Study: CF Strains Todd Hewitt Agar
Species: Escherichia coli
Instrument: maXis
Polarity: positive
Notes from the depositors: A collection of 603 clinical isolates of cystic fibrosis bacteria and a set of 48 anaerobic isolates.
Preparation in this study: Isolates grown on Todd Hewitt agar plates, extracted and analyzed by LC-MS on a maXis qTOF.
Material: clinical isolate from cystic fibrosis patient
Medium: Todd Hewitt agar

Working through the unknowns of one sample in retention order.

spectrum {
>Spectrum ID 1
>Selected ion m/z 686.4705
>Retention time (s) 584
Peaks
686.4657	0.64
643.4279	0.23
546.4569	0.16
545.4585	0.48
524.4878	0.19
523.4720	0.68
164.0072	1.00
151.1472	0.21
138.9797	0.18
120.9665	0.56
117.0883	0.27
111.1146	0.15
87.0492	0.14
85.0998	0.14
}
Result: A weak lead: PE 30:0, C35H70NO8P, [M+Na]+. Estimated probability 0.58.
Peak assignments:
686.4657 = C35H70NNaO8P+ (precursor)
643.4279 = C33H65NaO8P+
164.0072 = C2H8NNaO4P+
151.1472 = C11H19+
138.9797 = C2H4O5P+
85.0998 = C6H13+

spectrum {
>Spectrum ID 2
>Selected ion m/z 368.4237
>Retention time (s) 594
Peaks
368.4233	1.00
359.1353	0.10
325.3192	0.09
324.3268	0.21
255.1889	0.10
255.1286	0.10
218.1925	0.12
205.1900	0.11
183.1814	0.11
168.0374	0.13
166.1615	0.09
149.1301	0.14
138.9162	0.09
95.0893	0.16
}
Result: Ion formula probably C25H54N+. This scan alone may not settle the call. Much of the strong signal is not assigned to this ion.

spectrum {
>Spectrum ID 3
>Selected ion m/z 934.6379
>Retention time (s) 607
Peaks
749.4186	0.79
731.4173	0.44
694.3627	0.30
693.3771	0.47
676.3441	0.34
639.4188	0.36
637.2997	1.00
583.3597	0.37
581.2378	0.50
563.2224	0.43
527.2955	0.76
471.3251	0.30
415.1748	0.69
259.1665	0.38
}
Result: Ion formula probably C56H88NO10+. Another ion of the same compound would help confirm this. Estimated probability 0.74.
Peak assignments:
749.4186 = C44H61O10+
639.4188 = C39H59O7+
637.2997 = C36H45O10+
583.3597 = C35H51O7+
581.2378 = C32H37O10+
527.2955 = C31H43O7+
471.3251 = C33H43O2+
415.1748 = C23H27O7+
259.1665 = C17H23O2+

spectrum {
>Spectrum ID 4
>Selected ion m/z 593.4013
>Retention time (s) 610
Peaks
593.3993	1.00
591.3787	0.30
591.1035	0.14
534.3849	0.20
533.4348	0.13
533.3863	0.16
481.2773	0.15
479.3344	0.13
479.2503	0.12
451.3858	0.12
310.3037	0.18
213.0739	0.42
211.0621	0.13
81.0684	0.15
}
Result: Ion formula probably C32H58NaO8+. This scan alone may not settle the call.

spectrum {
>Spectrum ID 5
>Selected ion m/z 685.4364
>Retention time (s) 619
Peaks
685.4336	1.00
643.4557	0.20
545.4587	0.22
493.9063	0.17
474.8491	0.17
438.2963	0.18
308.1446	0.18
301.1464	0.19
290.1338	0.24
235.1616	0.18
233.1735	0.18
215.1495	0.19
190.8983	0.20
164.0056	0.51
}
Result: The ion is C42H63NaO4P+. Another ion of the same compound would help confirm this. Much of the strong signal is not assigned to this ion.

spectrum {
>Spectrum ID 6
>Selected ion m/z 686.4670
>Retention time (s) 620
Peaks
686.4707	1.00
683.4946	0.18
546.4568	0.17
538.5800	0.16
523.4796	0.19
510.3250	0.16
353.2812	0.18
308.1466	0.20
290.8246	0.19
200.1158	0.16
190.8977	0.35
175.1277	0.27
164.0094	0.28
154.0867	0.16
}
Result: Ion formula probably C35H70NNaO8P+. Another ion of the same compound would help confirm this.

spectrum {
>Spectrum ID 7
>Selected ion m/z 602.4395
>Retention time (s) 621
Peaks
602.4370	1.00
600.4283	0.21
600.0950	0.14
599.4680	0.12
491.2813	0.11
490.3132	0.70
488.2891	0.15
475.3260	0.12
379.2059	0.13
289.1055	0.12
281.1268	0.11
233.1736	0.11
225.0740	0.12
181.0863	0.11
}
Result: Ion formula probably C34H61NNaO6+. This scan alone may not settle the call.

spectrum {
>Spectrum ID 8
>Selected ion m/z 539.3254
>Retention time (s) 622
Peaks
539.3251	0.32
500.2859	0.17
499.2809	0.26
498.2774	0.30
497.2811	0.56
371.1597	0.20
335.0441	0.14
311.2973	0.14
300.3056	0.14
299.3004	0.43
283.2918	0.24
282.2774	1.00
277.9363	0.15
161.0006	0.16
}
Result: The ion is C31H49NaO4P+. Another ion of the same compound would help confirm this. Much of the strong signal is not assigned to this ion.

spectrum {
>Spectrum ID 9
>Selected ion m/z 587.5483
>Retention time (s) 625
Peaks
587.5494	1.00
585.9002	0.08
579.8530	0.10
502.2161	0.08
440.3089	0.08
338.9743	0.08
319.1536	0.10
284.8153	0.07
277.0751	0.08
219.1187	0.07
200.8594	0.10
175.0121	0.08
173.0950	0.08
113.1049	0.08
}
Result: Ion formula probably C36H72N2NaO2+. Another ion of the same compound would help confirm this.

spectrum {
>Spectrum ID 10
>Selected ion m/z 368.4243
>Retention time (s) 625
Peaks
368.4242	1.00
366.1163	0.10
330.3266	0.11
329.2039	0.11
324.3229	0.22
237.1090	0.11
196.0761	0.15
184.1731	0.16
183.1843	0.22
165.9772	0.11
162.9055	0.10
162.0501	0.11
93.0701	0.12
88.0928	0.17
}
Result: Ion formula probably C25H54N+. Much of the strong signal is not assigned to this ion.

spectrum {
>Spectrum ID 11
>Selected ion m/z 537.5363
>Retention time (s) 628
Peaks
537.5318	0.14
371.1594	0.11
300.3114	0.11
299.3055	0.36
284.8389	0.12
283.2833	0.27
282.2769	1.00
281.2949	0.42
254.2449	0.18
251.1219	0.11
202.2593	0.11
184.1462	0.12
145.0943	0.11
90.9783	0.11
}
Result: Ion formula probably C34H69N2O2+. This scan alone may not settle the call. Estimated probability 0.81.
Chance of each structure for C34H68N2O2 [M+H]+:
N-[2-(hexadecanoylamino)ethyl]hexadecanamide, CCCCCCCCCCCCCCCC(=O)NCCNC(=O)CCCCCCCCCCCCCCC: 15%
other: 85%
Peak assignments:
537.5318 = C34H69N2O2+ (precursor)
299.3055 = C18H39N2O+
282.2769 = C18H36NO+
281.2949 = C18H37N2+
254.2449 = C16H32NO+

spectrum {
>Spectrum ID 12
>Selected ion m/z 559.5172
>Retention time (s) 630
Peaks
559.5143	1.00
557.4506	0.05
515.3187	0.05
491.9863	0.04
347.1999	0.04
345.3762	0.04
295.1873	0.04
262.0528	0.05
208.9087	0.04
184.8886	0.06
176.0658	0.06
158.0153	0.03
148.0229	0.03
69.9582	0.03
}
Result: Ion formula probably C34H68N2NaO2+. Another ion of the same compound would help confirm this.

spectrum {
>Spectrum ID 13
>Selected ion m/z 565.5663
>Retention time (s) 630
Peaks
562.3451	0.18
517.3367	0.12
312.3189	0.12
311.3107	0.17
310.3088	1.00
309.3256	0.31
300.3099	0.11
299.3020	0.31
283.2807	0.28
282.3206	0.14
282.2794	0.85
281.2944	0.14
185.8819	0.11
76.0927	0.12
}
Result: Ion formula probably C36H73N2O2+. Estimated probability 0.63.
Chance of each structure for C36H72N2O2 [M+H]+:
N-[2-(hexadecanoylamino)ethyl]octadecanamide, CCCCCCCCCCCCCCCCCC(=O)NCCNC(=O)CCCCCCCCCCCCCCC: 32%
N-[4-(hexadecanoylamino)butyl]hexadecanamide, CCCCCCCCCCCCCCCC(=O)NCCCCNC(=O)CCCCCCCCCCCCCCC: 7%
other: 61%
Peak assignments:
310.3088 = C20H40NO+
309.3256 = C20H41N2+
282.2794 = C18H36NO+
281.2944 = C18H37N2+

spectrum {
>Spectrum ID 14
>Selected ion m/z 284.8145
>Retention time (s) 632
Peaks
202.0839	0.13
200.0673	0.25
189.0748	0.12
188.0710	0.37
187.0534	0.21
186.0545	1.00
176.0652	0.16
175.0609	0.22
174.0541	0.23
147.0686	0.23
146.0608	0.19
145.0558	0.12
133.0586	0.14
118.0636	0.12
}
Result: No confident match or formula.

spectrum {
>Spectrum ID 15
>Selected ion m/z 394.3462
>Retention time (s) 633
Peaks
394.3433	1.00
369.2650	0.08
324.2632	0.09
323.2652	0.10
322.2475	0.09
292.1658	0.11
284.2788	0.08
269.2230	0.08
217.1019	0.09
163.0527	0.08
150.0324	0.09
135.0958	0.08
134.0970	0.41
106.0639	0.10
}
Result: Ion formula probably C28H44N+.

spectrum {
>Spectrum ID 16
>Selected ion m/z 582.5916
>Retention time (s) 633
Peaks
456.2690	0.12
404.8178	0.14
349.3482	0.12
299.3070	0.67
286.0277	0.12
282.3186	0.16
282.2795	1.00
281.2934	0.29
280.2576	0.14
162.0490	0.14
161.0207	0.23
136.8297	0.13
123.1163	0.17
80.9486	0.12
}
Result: The ion is C36H76N3O2+. Another ion of the same compound would help confirm this.

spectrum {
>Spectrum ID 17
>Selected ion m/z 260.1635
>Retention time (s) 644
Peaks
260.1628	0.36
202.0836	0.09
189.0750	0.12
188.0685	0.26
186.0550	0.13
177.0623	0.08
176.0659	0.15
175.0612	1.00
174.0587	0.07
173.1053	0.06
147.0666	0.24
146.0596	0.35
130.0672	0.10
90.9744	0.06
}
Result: [M+H]+ of C16H21NO2; a weak lead is 2-heptyl-3-hydroxy-4(1H)-Quinolone, CCCCCCCc1nc2ccccc2c(O)c1O or something close to it. This scan alone may not settle the call. Estimated probability 0.69.
Chance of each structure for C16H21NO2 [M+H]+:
2-heptyl-3-hydroxy-4(1H)-Quinolone, CCCCCCCc1nc2ccccc2c(O)c1O: 35%
other: 65%
Peak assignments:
260.1628 = C16H22NO2+ (precursor)
188.0685 = C11H10NO2+
146.0596 = C9H8NO+

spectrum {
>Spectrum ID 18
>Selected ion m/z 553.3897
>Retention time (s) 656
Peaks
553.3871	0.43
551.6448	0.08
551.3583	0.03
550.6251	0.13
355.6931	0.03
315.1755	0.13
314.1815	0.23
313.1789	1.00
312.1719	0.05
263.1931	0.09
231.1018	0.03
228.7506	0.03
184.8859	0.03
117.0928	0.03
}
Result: Ion formula probably C30H58NaO5S+. Estimated probability 0.71.
Chance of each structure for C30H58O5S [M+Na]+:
Didodecyl 3,3'-sulphinylbispropionate, CCCCCCCCCCCCOC(=O)CC[S+]([O-])CCC(=O)OCCCCCCCCCCCC: 37%
other: 63%
Peak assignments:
553.3871 = C30H58NaO5S+ (precursor)
313.1789 = C15H30NaO3S+

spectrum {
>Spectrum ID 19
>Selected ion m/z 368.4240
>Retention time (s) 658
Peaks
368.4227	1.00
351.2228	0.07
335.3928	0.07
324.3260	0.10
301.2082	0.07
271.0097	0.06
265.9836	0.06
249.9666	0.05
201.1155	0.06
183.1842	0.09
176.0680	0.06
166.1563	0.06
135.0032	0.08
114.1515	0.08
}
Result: Ion formula probably C25H54N+. This scan alone may not settle the call.

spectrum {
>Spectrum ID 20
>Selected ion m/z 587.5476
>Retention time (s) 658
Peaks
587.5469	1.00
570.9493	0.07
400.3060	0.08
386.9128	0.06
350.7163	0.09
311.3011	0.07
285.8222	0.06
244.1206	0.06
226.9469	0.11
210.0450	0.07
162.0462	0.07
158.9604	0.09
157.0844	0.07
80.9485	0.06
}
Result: Ion formula probably C36H72N2NaO2+. Another ion of the same compound would help confirm this.

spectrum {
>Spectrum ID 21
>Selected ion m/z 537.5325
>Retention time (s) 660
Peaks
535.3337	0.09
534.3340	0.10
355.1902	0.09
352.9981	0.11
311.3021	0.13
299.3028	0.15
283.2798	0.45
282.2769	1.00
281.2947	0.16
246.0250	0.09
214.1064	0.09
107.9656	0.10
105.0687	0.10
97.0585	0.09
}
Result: Ion formula probably C34H69N2O2+. This scan alone may not settle the call. Estimated probability 0.81.
Chance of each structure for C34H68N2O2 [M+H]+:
N-[2-(hexadecanoylamino)ethyl]hexadecanamide, CCCCCCCCCCCCCCCC(=O)NCCNC(=O)CCCCCCCCCCCCCCC: 15%
other: 85%
Peak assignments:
311.3021 = C19H39N2O+
299.3028 = C18H39N2O+
282.2769 = C18H36NO+
281.2947 = C18H37N2+
105.0687 = C8H9+

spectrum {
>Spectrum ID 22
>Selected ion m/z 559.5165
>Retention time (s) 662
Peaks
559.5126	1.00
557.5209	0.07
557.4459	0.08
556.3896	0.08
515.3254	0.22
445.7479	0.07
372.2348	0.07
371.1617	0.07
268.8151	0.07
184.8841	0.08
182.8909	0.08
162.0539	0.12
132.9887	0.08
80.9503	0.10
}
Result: Ion formula probably C34H68N2NaO2+. Another ion of the same compound would help confirm this.

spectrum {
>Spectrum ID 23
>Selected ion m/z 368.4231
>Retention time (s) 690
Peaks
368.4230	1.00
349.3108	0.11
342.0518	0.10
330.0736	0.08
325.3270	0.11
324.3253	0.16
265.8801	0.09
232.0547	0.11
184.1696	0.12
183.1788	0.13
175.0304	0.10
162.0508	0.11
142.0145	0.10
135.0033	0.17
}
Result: Ion formula probably C25H54N+. This scan alone may not settle the call. Much of the strong signal is not assigned to this ion.

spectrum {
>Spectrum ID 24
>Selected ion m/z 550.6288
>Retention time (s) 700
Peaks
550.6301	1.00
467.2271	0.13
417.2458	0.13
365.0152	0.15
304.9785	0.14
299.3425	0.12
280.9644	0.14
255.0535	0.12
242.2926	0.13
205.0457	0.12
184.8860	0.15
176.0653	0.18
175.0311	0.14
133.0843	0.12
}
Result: Ion formula probably C38H80N+. Much of the strong signal is not assigned to this ion.

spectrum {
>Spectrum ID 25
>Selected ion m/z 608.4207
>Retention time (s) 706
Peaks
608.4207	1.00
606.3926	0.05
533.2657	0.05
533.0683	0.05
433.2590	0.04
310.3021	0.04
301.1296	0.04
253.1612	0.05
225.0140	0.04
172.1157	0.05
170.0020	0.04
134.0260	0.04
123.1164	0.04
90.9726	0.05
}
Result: Ion formula probably C38H55N3NaO2+. Another ion of the same compound would help confirm this.

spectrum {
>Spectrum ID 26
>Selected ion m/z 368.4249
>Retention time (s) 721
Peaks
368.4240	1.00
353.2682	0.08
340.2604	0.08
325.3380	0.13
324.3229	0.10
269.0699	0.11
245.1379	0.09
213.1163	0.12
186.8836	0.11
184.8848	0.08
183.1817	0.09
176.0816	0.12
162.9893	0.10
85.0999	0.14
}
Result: Ion formula probably C25H54N+.

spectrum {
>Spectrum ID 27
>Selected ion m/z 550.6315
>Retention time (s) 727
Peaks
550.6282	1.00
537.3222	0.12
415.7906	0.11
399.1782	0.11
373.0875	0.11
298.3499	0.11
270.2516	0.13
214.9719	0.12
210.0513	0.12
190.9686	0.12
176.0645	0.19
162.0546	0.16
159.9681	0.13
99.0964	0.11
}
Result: Ion formula probably C38H80N+. This scan alone may not settle the call. Much of the strong signal is not assigned to this ion.

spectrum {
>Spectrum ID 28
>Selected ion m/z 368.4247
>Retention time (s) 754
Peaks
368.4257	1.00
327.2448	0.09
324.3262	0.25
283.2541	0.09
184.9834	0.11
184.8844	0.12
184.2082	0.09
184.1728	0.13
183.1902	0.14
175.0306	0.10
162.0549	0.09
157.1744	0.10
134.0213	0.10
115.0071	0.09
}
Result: Ion formula probably C25H54N+. This scan alone may not settle the call.

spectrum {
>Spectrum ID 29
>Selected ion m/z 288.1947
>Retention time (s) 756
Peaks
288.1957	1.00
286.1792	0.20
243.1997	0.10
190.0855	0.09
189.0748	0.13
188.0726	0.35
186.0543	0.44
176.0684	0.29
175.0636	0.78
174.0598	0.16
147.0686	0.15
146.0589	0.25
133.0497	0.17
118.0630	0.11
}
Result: The ion is C18H26NO2+. This scan alone may not settle the call.
